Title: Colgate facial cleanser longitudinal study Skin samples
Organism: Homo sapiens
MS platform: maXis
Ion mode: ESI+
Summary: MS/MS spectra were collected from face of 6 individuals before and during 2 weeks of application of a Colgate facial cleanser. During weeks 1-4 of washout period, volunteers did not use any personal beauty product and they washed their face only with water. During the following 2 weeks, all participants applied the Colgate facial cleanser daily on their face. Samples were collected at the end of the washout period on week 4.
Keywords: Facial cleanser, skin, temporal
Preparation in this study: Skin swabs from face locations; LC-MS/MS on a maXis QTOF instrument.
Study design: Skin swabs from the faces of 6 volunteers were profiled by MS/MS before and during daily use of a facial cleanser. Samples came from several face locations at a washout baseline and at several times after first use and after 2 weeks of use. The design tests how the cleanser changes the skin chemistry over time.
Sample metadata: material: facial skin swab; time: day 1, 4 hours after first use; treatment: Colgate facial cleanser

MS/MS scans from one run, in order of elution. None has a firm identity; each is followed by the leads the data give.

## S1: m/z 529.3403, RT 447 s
117.085 [7]
121.097 [11]
133.085 [10] (C6H13O3+)
143.073 [8]
177.108 [7]
183.100 [7]
223.158 [8]
227.177 [9] (C17H23+)
235.132 [7] (C14H19O3+)
239.150 [17] (C10H23O6+)
240.157 [9]
313.264 [8]
321.239 [11]
430.366 [9]
449.384 [100] (C25H53O6+ (SO3 lost))
450.384 [25]
466.339 [8]
526.398 [7]
What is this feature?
C25H53O9S+; most likely C25H52O9S as [M+H]+. No structure assigned. Class: Organic sulfuric acids and derivatives. A better scan would help confirm this.
Chance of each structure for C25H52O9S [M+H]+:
  CCCCCCCCCCCCCCCOCCOCCOCCOCCOCCOS(=O)(=O)O, p=0.38
  something else, p=0.62

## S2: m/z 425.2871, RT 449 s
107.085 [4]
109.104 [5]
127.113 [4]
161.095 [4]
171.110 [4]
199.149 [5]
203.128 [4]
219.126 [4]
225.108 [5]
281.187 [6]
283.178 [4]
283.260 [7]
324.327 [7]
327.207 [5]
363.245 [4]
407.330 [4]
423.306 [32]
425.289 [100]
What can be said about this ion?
Best ion formula, uncertain: C22H42NaO6+. Another ion of the same compound would help confirm this.

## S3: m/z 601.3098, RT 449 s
179.070 [6] (C10H11O3+)
259.031 [6]
313.041 [1]
315.096 [14]
316.104 [3]
443.176 [1]
445.191 [1]
471.174 [3] (C20H33NaO9P+ (C8H18O lost))
499.241 [6]
502.257 [1]
527.234 [6] (C24H41NaO9P+ (C4H10O lost))
528.240 [2]
529.244 [1]
545.247 [5] (C24H43NaO10P+ (C4H8 lost))
546.253 [2]
599.377 [1]
599.433 [3]
601.308 [100] (C28H51NaO10P+ precursor)
Best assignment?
C28H51NaO10P+; most likely C28H51O10P as [M+Na]+. No structure assigned.

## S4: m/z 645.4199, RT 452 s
97.061 [2]
101.053 [2]
149.095 [4] (C10H13O+)
156.096 [3]
173.138 [3]
347.185 [2]
349.186 [3] (C16H29O8+)
375.218 [3]
407.188 [8]
427.364 [3]
454.338 [2]
455.368 [2] (C25H52NaO5+ (C7H10O6 lost))
587.410 [5]
588.418 [4]
607.469 [2]
643.419 [4]
643.461 [4]
645.420 [100] (C32H62NaO11+ precursor)
Annotation?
Tentatively CCCCCCCCCCCCCCCC(=O)OCCOCCOCCOCCOCCOCCOCCOCC(=O)O or a related isomer (C32H62O11, [M+Na]+). A better scan would help confirm this.
Chance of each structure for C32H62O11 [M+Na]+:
  CCCCCCCCCCCCCCCC(=O)OCCOCCOCCOCCOCCOCCOCCOCC(=O)O, p=0.66
  something else, p=0.34

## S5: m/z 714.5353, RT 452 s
133.084 [6]
177.111 [5] (C8H17O4+)
283.262 [100] (C18H35O2+)
284.264 [24]
697.503 [6] (C36H73O12+ (NH3 lost))
714.533 [59] (C36H76NO12+ precursor)
Identity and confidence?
[M+NH4]+ of C36H72O12; probably CCCCCCCCCCCCCCCC(=O)OCCOCCOCCOCCOCCOCCOCCOCCOCCOCCO or a near isomer. Class: Fatty Acyls.
Chance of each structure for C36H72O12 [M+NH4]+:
  CCCCCCCCCCCCCCCC(=O)OCCOCCOCCOCCOCCOCCOCCOCCOCCOCCO, p=0.72
  something else, p=0.28

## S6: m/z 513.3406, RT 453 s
83.050 [1] (C5H7O+)
89.058 [1] (C4H9O2+)
137.090 [1]
176.153 [1]
178.052 [1]
185.128 [1]
199.130 [1] (C9H20NaO3+)
233.122 [1]
245.137 [1]
275.111 [14]
301.207 [1]
321.236 [1]
415.270 [1] (C22H39O7+ (C4H11NaO lost))
455.339 [3] (C26H47O6+ (H3NaO2 lost))
493.443 [1]
495.270 [1]
511.352 [2]
513.339 [100] (C26H50NaO8+ precursor)
Best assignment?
[M+Na]+ of C26H50O8; probably CCCCCCCCCCCCCCCC(=O)OCCOCCOCCOCCOCC(=O)O or a near isomer. A better scan would help confirm this.
Chance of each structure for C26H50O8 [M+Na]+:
  CCCCCCCCCCCCCCCC(=O)OCCOCCOCCOCCOCC(=O)O, p=0.71
  something else, p=0.29

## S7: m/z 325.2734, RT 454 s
81.068 [10]
93.069 [14] (C7H9+)
109.099 [19]
155.107 [11] (C9H15O2+ (C11H22O lost))
178.164 [9]
181.115 [11]
182.129 [11]
183.147 [12]
233.231 [9]
241.221 [10]
245.223 [20]
251.234 [24]
263.236 [31] (C18H31O+ (C2H6O2 lost))
279.230 [100] (C18H31O2+ (C2H6O lost))
280.234 [18]
307.250 [20]
309.274 [23]
325.270 [42] (C20H37O3+ precursor)
Best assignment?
Best ion formula, uncertain: C20H37O3+.

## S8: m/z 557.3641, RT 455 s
125.095 [2] (C6H14NaO+)
136.123 [2]
164.112 [2]
203.184 [2]
261.129 [2]
265.141 [4] (C13H22NaO4+)
265.246 [2]
283.160 [2]
284.266 [2]
301.122 [2]
319.137 [16]
499.363 [4]
500.364 [2]
554.400 [2]
554.441 [2]
554.473 [2]
555.407 [5]
557.365 [100] (C28H54NaO9+ precursor)
Identity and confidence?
Tentatively CCCCCCCCCCCCCCCC(=O)OCCOCCOCCOCCOCCOCC(=O)O or a related isomer (C28H54O9, [M+Na]+). A better scan would help confirm this.
Chance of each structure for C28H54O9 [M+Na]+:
  CCCCCCCCCCCCCCCC(=O)OCCOCCOCCOCCOCCOCC(=O)O, p=0.69
  something else, p=0.31

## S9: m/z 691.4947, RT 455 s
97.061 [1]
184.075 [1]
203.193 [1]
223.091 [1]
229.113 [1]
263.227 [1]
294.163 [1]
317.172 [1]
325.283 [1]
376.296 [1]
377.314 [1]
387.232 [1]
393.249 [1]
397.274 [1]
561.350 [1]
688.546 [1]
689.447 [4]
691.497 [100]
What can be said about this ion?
Ion formula C35H72NaO11+; adduct and structure open. Another ion of the same compound would help confirm this.

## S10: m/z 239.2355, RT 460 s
81.069 [42] (C6H9+ (C10H22O lost))
83.083 [14]
85.098 [14]
95.084 [100] (C7H11+ (C9H20O lost))
96.090 [7]
97.102 [17] (C7H13+ (C9H18O lost))
98.100 [5]
99.114 [16]
109.101 [32] (C8H13+ (C8H18O lost))
111.118 [13] (C8H15+ (C8H16O lost))
113.131 [5]
119.089 [7]
123.114 [19]
127.144 [6]
137.132 [44] (C10H17+ (C6H14O lost))
151.140 [5]
175.151 [8]
239.233 [34]
What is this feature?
C16H31O+; most likely C16H32O2 as [M+H-H2O]+. No structure assigned. Class: Fatty Acyls. A better scan would help confirm this.
Chance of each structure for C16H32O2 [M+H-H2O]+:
  Palmitic acid, CCCCCCCCCCCCCCCC(=O)O, p=0.42
  2,3-dimethyltetradecanoic acid, CCCCCCCCCCCC(C)C(C)C(=O)O, p=0.03
  something else, p=0.55

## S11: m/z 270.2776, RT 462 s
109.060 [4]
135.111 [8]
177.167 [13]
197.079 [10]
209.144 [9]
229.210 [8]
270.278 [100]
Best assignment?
Best ion formula, uncertain: C17H36NO+. A better scan would help confirm this.

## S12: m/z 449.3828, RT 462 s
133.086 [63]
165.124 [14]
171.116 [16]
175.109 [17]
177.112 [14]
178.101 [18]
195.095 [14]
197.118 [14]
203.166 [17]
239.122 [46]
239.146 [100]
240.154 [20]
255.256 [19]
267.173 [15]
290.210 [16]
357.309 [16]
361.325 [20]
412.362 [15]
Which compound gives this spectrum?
Ion formula C25H53O6+; adduct and structure open. A better scan would help confirm this. Much of the strong signal is not assigned to this ion.

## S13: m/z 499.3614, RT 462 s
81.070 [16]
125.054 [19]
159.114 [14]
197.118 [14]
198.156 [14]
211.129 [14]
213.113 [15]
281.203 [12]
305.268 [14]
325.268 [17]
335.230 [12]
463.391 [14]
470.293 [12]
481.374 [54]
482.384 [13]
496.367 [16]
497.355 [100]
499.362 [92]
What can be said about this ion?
Best ion formula, uncertain: C28H51O7+. Much of the strong signal is not assigned to this ion.

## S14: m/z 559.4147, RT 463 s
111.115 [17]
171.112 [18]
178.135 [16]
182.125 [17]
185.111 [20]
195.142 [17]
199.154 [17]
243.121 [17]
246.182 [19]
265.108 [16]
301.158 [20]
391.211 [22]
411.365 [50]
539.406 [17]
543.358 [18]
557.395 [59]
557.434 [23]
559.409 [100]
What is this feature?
Precursor loses HF to 539.406. Fragments with one fitting formula: 111.115 C8H15+. No confident formula. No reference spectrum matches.

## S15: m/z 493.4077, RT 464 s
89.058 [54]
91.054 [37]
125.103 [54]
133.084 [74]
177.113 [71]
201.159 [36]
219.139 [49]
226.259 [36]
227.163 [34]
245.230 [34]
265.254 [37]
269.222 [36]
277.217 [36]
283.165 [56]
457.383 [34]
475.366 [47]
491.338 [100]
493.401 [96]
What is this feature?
Fragments with one fitting formula: 91.054 C7H7+, 89.058 C4H9O2+. No confident formula. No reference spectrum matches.

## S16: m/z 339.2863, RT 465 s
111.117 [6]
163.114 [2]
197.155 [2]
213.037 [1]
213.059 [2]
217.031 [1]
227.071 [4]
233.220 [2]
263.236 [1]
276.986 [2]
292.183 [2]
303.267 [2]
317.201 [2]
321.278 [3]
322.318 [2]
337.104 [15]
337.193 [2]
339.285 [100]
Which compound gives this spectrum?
Precursor loses H2O to 321.278, 2 H2O to 303.267. Fragments with one fitting formula: 111.117 C8H15+. No confident formula. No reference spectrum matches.

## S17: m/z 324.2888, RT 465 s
85.100 [13] (C6H13+)
125.097 [6]
127.140 [6]
153.128 [18] (C10H17O+ (C10H21NO lost))
169.034 [6]
177.161 [14]
185.155 [13] (C11H21O2+ (C9H17N lost))
191.180 [9] (C14H23+ (C6H15NO2 lost))
199.166 [16]
205.191 [6]
213.189 [8]
247.244 [35]
248.246 [19]
265.252 [100] (C18H33O+ (C2H5NO lost))
266.264 [11]
283.262 [71] (C18H35O2+ (C2H3N lost))
284.291 [40]
285.295 [7]
What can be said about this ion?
Ion formula C20H38NO2+; adduct and structure open. A better scan would help confirm this.

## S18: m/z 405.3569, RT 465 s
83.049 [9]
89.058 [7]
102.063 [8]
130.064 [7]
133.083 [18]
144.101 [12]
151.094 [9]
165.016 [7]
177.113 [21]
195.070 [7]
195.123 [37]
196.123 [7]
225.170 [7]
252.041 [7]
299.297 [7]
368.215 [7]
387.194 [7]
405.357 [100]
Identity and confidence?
C23H49O5+; most likely C23H48O5 as [M+H]+. No structure assigned.

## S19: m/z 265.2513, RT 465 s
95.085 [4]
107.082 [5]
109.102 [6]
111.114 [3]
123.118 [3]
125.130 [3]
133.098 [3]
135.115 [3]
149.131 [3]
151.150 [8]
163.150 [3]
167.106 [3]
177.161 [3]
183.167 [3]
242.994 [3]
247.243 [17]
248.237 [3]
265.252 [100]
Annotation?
Ion formula C18H33O+; adduct and structure open.

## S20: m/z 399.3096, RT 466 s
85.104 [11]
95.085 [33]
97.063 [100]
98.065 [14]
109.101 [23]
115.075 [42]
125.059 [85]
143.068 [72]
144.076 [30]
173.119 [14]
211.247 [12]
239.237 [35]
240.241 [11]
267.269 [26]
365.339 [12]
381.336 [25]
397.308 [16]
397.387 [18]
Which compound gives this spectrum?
Ion formula C23H43O5+; adduct and structure open. Much of the strong signal is not assigned to this ion.

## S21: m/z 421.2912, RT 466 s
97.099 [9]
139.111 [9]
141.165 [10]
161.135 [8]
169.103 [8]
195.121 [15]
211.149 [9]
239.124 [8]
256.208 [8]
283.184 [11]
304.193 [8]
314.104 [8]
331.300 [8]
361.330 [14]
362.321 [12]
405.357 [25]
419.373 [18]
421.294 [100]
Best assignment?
Ion formula C23H42NaO5+; adduct and structure open. Another ion of the same compound would help confirm this.

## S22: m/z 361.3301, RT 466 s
89.057 [16]
116.075 [15]
125.093 [7]
127.148 [29] (C9H19+)
151.096 [100] (C6H15O4+)
163.082 [10]
173.144 [13]
179.126 [3]
211.248 [13]
215.179 [6]
263.167 [6]
275.200 [11]
359.221 [9]
Identity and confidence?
Best ion formula, uncertain: C21H45O4+.
Chance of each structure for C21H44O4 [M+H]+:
  2-[2-(2-pentadecoxyethoxy)ethoxy]ethanol, CCCCCCCCCCCCCCCOCCOCCOCCO, p=0.46
  something else, p=0.54

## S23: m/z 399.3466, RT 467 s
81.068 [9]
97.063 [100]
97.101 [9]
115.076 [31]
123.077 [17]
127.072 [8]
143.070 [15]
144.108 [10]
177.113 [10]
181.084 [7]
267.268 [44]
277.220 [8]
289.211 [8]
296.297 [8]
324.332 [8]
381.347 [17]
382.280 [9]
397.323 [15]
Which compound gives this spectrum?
Ion formula C24H47O4+; adduct and structure open. Much of the strong signal is not assigned to this ion.

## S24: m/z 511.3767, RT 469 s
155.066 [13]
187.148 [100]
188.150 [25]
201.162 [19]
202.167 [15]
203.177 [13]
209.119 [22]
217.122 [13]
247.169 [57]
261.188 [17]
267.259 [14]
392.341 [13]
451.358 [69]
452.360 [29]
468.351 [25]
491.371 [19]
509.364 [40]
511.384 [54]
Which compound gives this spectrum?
Precursor loses HF to 491.371, C2H4O2 to 451.358. No confident formula. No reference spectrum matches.

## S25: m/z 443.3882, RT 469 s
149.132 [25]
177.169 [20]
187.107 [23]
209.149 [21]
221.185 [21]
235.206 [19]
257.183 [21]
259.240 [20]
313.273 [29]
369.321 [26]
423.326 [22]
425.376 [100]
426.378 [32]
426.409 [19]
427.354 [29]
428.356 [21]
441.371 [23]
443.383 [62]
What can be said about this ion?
Precursor loses H2O to 425.376. Fragments with one fitting formula: 149.132 C11H17+. No confident formula. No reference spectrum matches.
